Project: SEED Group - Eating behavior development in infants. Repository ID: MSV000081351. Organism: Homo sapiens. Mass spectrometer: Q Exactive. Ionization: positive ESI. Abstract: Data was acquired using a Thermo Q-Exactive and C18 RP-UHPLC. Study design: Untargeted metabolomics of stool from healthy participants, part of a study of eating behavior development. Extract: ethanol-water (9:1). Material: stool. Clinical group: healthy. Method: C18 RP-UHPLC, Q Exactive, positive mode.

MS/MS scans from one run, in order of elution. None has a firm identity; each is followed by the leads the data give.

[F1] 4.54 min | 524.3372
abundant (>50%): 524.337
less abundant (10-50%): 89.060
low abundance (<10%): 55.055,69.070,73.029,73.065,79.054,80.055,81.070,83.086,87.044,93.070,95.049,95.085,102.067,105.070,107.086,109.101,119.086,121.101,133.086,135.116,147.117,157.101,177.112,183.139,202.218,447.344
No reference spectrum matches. No formula scored well. Fragments with one fitting formula: 157.101 C12H13+, 147.117 C11H15+, 135.116 C10H15+, 121.101 C9H13+, 119.086 C9H11+, 109.101 C8H13+, 107.086 C8H11+, 105.070 C8H9+, 95.085 C7H11+, 93.070 C7H9+, 89.060 C4H9O2+, 87.044 C4H7O2+, 83.086 C6H11+, 81.070 C6H9+, 79.054 C6H7+, 73.065 C4H9O+, 73.029 C3H5O2+, 69.070 C5H9+, 55.055 C4H7+. Possible markers: 89.060 (polyethylene glycol unit).

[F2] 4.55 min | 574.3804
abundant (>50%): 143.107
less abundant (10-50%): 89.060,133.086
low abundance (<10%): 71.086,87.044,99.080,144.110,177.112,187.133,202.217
Likely CCCCCC(=O)OCCOCCOCCOCCOCCOCCOCCOCCOCCOCCO (C26H52O12, [M+NH4]+). Class: Fatty Acyls.
Assigned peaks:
- 89.060 C4H9O2+ from *CCOCCO
- 143.107 C8H15O2+ from *CCOC(=O)CCCCC
- 202.217 C12H28NO+
Candidates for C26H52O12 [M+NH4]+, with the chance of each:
- CCCCCC(=O)OCCOCCOCCOCCOCCOCCOCCOCCOCCOCCO 0.73
- something else 0.27

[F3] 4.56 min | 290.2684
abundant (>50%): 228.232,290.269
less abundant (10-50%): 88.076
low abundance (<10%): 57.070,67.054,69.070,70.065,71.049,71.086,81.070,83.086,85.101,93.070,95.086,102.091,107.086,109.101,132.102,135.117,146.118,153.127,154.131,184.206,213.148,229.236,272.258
[M+H]+ of C16H35NO3; probably 2-[decyl-[2-(2-hydroxyethoxy)ethyl]amino]ethanol, CCCCCCCCCCN(CCO)CCOCCO or a near isomer. Class: Organonitrogen compounds.
Assigned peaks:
- 57.070 C4H9+
- 70.065 C4H8N+
- 71.049 C4H7O+
- 88.076 C4H10NO+
- 95.086 C7H11+
- 102.091 C5H12NO+
- 135.117 C10H15+
- 153.127 C10H17O+
- 228.232 C14H30NO+ (C2H6O2 lost)
- 272.258 C16H34NO2+ (H2O lost)
- 290.269 precursor
Candidates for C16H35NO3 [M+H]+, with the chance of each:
- 2-[decyl-[2-(2-hydroxyethoxy)ethyl]amino]ethanol, CCCCCCCCCCN(CCO)CCOCCO 0.73
- something else 0.27
